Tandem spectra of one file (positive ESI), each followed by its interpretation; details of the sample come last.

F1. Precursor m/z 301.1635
301.1640 <340> C15H25O6+ (precursor)
257.1379 <187> C13H21O5+ loss of C2H4O
239.1279 <12>
229.1429 <10>
213.1119 <989> C11H17O4+ loss of C4H8O2
195.1013 <407> C11H15O3+
169.0857 <396> C9H13O3+
167.1065 <244> C10H15O2+
157.0494 <200> C7H9O4+
151.0958 <15>
151.0752 <457> C9H11O2+
141.0907 <43> C8H13O2+
133.0857 <227> C6H13O3+
133.0649 <14>
127.0751 <16>
123.0802 <999> C8H11O+
113.0596 <17>
111.0439 <19>
109.0647 <106> C7H9O+
107.0853 <11>
107.0701 <10>
95.0854 <383> C7H11+
89.0596 <284> C4H9O2+
87.0440 <49> C4H7O2+
81.0699 <12>
Interpretation: Best ion formula, uncertain: C15H25O6+. This spectrum alone may not be enough to confirm it. Eluted at 3.6 min.

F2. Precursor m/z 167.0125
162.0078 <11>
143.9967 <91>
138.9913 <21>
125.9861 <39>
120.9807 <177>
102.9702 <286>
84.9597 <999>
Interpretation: Likely inorganic or metal-containing ion. Eluted at 3.7 min.

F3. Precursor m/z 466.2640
387.2008 <14>
361.1849 <12>
275.1483 <71> C13H23O6+
273.1331 <16>
231.1226 <176> C11H19O5+
219.1229 <12>
193.0859 <15>
187.0963 <36>
185.0813 <11>
161.0811 <10>
143.0702 <146> C7H11O3+
135.0801 <15>
133.0850 <15>
115.0753 <216> C6H11O2+
113.0596 <999> C6H9O2+
95.0602 <16>
91.0541 <19>
89.0597 <75> C4H9O2+
86.0965 <13>
Interpretation: C21H40NO10+; most likely C21H36O10 as [M+NH4]+. No structure assigned. Eluted at 3.7 min.

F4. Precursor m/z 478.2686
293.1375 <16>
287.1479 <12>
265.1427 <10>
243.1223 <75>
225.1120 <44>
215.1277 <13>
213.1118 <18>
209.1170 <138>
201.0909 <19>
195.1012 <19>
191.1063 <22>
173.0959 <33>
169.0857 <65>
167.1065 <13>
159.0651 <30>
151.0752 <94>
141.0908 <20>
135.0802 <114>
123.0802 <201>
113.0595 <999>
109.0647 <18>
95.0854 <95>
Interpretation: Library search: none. Candidate ion formulas, none certain: C28H36N3O4+, score 0.12. Low-mass fragments fit 95.0854 C7H11+. Eluted at 3.8 min.

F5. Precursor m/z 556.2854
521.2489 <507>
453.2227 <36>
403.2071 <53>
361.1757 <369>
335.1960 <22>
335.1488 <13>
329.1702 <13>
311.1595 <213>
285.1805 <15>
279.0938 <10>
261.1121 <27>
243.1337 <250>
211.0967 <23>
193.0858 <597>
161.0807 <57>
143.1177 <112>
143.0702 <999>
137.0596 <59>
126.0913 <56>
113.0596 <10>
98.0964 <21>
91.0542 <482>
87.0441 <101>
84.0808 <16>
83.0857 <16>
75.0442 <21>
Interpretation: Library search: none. No confident formula. Losses from the precursor: H2O + NH3 to 521.2489. Low-mass fragments fit 91.0542 C7H7+, 87.0441 C4H7O2+. Possible markers: 91.0542 (benzyl or tropylium). Eluted at 3.8 min.

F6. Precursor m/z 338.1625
338.1640 <11> C14H28NO6S+ (precursor)
147.0473 <387> C6H11O2S+
113.0596 <999> C6H9O2+
99.0440 <253> C5H7O2+
Interpretation: Best ion formula, uncertain: C14H28NO6S+. Eluted at 3.9 min.

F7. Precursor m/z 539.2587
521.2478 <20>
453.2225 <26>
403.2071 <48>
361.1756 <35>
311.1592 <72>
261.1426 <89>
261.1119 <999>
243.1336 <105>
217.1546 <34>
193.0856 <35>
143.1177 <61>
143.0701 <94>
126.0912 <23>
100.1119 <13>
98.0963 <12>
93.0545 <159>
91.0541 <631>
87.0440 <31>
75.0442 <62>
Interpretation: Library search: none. Candidate ion formulas, none certain: C26H39N2O10+, score 0.33. Low-mass fragments fit 93.0545 C3H9O3+, 91.0541 C7H7+, 75.0442 C3H7O2+. Possible markers: 91.0541 (benzyl or tropylium). Eluted at 3.9 min.

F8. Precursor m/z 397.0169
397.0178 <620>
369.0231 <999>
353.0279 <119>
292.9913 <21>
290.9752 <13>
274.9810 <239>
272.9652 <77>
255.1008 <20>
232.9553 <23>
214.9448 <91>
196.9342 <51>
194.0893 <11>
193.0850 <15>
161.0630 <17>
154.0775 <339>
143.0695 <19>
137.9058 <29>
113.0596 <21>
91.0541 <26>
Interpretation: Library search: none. Candidate ion formulas, none certain: C17H15Cl2N2O3S+, score 0.09. Losses from the precursor: CO to 369.0231, CO2 to 353.0279. Eluted at 4.0 min.

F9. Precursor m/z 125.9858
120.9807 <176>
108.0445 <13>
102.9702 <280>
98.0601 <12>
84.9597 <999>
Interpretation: Reads as calcium adduct ion (CaC3H4NO2+). Eluted at 4.0 min.

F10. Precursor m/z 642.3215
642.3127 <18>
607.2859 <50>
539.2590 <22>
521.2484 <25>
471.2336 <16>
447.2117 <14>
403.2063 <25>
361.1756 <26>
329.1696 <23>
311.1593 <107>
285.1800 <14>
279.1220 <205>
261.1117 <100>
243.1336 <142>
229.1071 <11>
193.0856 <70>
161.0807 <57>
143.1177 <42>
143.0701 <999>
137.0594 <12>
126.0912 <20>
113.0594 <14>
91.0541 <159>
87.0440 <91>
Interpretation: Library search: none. No confident formula. Low-mass fragments fit 91.0541 C7H7+, 87.0440 C4H7O2+. Possible markers: 91.0541 (benzyl or tropylium). Eluted at 4.1 min.

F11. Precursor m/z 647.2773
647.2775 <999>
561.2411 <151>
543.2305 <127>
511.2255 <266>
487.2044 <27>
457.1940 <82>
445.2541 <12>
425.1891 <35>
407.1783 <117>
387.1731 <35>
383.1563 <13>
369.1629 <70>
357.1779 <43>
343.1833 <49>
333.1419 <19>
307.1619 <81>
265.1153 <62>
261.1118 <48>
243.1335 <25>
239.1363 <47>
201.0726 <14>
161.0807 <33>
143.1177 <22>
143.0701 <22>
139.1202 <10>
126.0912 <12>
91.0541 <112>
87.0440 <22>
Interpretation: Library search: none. No confident formula. Low-mass fragments fit 91.0541 C7H7+, 87.0440 C4H7O2+. Possible markers: 91.0541 (benzyl or tropylium). Eluted at 4.1 min.

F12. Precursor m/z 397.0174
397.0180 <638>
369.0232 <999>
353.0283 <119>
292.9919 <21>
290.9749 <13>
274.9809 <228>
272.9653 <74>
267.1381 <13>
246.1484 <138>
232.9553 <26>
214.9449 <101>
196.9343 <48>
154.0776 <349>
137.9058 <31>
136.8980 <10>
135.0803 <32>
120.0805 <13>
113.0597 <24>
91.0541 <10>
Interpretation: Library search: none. No confident formula. Losses from the precursor: CO to 369.0232, CO2 to 353.0283. Eluted at 4.2 min.

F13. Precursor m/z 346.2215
329.1952 <218> C17H29O6+ loss of NH3
311.1269 <717>
285.1686 <14>
241.1431 <294> C13H21O4+
223.1326 <29>
197.1170 <31>
195.1377 <40>
193.0856 <352>
179.1064 <150> C11H15O2+
151.1115 <130> C10H15O+
137.0595 <15>
133.0857 <347> C6H13O3+
123.1166 <110> C9H15+
113.0595 <190> C6H9O2+
91.0541 <999> C7H7+
89.0596 <222> C4H9O2+
Interpretation: C17H32NO6+; most likely C17H28O6 as [M+NH4]+. No structure assigned. A better scan would help confirm this. Eluted at 4.2 min.

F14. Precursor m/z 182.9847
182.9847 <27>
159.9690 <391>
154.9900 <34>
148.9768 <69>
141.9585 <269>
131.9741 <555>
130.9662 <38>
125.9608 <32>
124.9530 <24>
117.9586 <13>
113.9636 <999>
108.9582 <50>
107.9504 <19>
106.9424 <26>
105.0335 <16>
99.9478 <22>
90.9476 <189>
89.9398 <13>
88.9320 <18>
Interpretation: Reads as iron adduct ion (FeC5H7N2O2+). Eluted at 4.3 min.

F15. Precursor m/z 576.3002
559.2736 <23>
385.1854 <71> C19H29O8+
341.1592 <536> C17H25O7+
313.1637 <197> C16H25O6+
297.1325 <71> C15H21O6+
285.1690 <239> C15H25O5+
269.1379 <65> C14H21O5+
253.1067 <999> C13H17O5+
241.1432 <110> C13H21O4+
225.1120 <797> C12H17O4+
207.1013 <32>
197.1170 <101> C11H17O3+
181.1222 <15>
179.1065 <247> C11H15O2+
177.0906 <20>
173.0954 <16>
163.0751 <57> C10H11O2+
153.0907 <19>
151.0964 <215> C6H15O4+
135.0802 <177> C9H11O+
133.0858 <217> C6H13O3+
127.0751 <15>
115.0753 <18>
113.0596 <713> C6H9O2+
107.0854 <233> C8H11+
107.0702 <57> C4H11O3+
89.0597 <153> C4H9O2+
87.0441 <15>
Interpretation: C27H46NO12+; most likely C27H42O12 as [M+NH4]+. No structure assigned. Eluted at 4.3 min.

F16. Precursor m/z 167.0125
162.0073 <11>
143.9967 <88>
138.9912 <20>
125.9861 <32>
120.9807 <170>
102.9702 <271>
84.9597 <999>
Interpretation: Likely inorganic or metal-containing ion. Eluted at 4.3 min.

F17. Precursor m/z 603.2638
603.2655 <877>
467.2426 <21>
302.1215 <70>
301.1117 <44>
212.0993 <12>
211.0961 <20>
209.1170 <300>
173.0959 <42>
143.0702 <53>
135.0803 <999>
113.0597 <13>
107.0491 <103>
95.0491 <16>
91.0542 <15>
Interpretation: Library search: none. Candidate ion formulas, none certain: C28H43O14+, score 0.54. The first would be C28H42O14 as [M+H]+. If C28H43O14+: assigned ions: 301.1117 C10H21O10+, 209.1170 C12H17O3+, 173.0959 C12H13O+, 143.0702 C7H11O3+, 135.0803 C9H11O+, 107.0491 C7H7O+. Eluted at 4.4 min.

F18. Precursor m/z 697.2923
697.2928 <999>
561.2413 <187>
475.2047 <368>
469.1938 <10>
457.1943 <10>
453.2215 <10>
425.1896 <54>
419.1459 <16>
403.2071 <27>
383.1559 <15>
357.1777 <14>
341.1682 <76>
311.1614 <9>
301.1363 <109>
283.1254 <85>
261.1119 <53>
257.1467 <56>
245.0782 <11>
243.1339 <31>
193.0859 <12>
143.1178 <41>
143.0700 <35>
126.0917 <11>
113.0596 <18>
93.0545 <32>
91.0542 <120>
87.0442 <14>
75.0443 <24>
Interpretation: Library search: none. No confident formula. Low-mass fragments fit 93.0545 C3H9O3+, 91.0542 C7H7+, 75.0443 C3H7O2+. Possible markers: 91.0542 (benzyl or tropylium). Eluted at 4.4 min.

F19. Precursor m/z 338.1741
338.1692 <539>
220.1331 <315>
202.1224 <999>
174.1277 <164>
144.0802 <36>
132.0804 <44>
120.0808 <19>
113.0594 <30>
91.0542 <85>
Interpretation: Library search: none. Candidate ion formulas, none certain: C21H24NO3+, score 0.90. If C21H24NO3+: assigned ions: 220.1331 C13H18NO2+, 202.1224 C13H16NO+, 174.1277 C12H16N+, 132.0804 C9H10N+, 91.0542 C7H7+. Eluted at 4.5 min.

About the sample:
Species: Homo sapiens
MS platform: Q Exactive
Preparation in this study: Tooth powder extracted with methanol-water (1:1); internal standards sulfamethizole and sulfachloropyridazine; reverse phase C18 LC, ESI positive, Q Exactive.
Material: tooth powder
Extract: methanol-water (1:1)
Method: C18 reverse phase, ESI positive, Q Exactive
Clinical group: no disease reported
Data set: phase2 1000 teeth
